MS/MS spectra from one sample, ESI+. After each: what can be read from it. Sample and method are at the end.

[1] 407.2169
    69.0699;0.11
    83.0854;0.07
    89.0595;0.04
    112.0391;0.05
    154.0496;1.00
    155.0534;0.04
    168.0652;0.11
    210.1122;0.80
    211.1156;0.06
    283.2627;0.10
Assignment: Low-mass fragments fit 168.0652 C8H10NO3+, 154.0496 C7H8NO3+, 112.0391 C5H6NO2+, 83.0854 C6H11+, 69.0699 C5H9+. Tentative formulas, best first: C21H31N2O6+ 0.59. Elutes at 8.5 min.

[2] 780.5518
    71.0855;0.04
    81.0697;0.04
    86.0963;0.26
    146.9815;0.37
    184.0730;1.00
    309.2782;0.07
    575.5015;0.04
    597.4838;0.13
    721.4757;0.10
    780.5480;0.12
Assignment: A weak lead: PC 36:5, C44H78NO8P, [M+H]+. Elutes at 8.5 min.

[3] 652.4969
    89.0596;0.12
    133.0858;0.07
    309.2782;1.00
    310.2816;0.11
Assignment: [M+NH4]+ of C34H66O10; a weak lead is CCCCCCCCC=CCCCCCCCC(=O)OCCOCCOCCOCCOCCOCCOCCOCCO or something close to it. Class: Fatty Acyls. Elutes at 8.5 min.
Structure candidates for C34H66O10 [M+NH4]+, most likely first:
CCCCCCCCC=CCCCCCCCC(=O)OCCOCCOCCOCCOCCOCCOCCOCCO 59%
not listed 41%

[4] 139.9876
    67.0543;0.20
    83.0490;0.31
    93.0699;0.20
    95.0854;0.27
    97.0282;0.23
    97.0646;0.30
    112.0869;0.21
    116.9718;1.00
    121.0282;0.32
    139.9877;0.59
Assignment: Unknown. Elutes at 8.5 min.

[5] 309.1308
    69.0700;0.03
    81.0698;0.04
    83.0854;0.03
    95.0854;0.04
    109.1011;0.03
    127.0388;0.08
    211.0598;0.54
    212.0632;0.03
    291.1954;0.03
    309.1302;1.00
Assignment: Ion formula probably C14H22NaO6+. This scan alone may not settle the call. Elutes at 8.5 min.

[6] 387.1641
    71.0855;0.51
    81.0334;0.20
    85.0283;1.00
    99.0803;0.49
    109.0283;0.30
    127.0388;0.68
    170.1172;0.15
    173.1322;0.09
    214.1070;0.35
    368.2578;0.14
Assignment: Ion formula probably C18H27O9+. Elutes at 8.5 min.

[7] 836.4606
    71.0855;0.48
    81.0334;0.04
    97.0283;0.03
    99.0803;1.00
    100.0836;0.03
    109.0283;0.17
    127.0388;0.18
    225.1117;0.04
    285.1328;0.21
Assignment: Low-mass fragments fit 127.0388 C6H7O3+, 109.0283 C6H5O2+, 99.0803 C6H11O+, 71.0855 C5H11+. Elutes at 8.5 min.

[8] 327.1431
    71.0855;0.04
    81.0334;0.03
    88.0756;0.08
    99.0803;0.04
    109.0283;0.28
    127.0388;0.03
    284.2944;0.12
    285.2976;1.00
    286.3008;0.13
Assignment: Ion formula C16H23O7+; adduct and structure open. This scan alone may not settle the call. Much of the strong signal is not assigned to this ion. Elutes at 8.5 min.

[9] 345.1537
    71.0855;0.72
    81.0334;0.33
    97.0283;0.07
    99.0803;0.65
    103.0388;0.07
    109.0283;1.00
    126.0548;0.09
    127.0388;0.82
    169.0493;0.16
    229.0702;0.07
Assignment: Ion formula probably C16H25O8+. Elutes at 8.5 min.

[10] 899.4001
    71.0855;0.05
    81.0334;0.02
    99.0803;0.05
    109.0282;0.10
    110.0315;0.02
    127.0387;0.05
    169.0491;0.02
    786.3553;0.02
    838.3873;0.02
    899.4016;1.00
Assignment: Ion formula probably C42H68KO18+. Another ion of the same compound would help confirm this. Elutes at 8.5 min.

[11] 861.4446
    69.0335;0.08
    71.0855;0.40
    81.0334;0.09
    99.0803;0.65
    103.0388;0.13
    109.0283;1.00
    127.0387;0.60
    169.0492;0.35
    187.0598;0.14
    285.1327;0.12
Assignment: Ion formula probably C42H69O18+. Another ion of the same compound would help confirm this. Elutes at 8.5 min.

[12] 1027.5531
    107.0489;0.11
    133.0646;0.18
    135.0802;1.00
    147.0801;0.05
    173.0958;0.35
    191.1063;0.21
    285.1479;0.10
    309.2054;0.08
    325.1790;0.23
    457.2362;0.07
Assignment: Ion formula probably C63H79O12+. Elutes at 8.5 min.

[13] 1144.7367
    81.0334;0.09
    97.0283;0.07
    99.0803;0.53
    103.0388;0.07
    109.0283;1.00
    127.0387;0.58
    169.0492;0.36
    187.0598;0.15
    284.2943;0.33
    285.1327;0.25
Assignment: Low-mass fragments fit 169.0492 C8H9O4+, 127.0387 C6H7O3+, 109.0283 C6H5O2+, 99.0803 C6H11O+, 81.0334 C5H5O+. Elutes at 8.5 min.

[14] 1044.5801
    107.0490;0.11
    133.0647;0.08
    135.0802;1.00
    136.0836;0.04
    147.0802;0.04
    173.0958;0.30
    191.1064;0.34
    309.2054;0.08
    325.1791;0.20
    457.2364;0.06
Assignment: C63H82NO12+; most likely C63H78O12 as [M+NH4]+. No structure assigned. Elutes at 8.5 min.

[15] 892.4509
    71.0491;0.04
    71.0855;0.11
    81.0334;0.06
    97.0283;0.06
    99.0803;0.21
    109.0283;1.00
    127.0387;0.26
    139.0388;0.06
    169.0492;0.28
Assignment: Ion formula probably C42H70NO19+. Elutes at 8.6 min.

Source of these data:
Sample origin: Alternaria
Instrument: Q Exactive
This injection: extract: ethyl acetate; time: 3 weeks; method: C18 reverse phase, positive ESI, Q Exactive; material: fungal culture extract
Study: Chemical and Genetic Fungal Diversity
Keywords: LCMS, ALTERNARIA
